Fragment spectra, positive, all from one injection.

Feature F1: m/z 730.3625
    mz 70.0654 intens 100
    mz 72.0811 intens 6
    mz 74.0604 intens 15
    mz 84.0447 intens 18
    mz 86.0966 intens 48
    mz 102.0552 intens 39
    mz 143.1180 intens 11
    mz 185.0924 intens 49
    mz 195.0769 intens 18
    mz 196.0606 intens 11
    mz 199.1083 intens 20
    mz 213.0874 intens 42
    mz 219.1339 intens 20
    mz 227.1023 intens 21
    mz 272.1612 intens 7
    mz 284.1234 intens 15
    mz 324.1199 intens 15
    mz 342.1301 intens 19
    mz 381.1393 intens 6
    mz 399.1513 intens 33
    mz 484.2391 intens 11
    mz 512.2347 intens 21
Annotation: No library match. Formula: undetermined. By mass alone: 102.0552 C4H8NO2+, 86.0966 C5H12N+, 84.0447 C4H6NO+, 74.0604 C3H8NO+, 70.0654 C4H8N+. RT = 168 s

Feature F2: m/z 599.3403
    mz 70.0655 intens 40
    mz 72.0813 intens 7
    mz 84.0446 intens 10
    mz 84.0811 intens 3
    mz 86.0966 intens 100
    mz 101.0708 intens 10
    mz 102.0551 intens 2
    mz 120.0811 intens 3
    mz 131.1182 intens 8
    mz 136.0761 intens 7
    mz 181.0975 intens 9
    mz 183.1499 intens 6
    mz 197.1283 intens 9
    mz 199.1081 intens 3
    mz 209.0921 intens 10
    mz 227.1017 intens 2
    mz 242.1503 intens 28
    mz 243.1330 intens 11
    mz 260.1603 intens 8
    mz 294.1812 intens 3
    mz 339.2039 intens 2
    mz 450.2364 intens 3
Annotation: Ion formula probably C27H47N6O9+. (p = 0.53). RT = 174 s

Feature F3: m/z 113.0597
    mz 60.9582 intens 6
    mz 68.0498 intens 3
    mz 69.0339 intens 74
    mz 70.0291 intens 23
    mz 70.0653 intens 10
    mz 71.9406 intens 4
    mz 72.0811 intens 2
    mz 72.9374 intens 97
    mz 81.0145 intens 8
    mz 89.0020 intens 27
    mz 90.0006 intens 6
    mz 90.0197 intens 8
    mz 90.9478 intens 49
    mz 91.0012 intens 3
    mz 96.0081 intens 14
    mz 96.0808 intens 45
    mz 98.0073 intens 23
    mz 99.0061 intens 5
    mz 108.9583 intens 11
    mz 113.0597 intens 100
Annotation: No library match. Formula: undetermined. By mass alone: 70.0291 C3H4NO+, 69.0339 C4H5O+. RT = 172 s
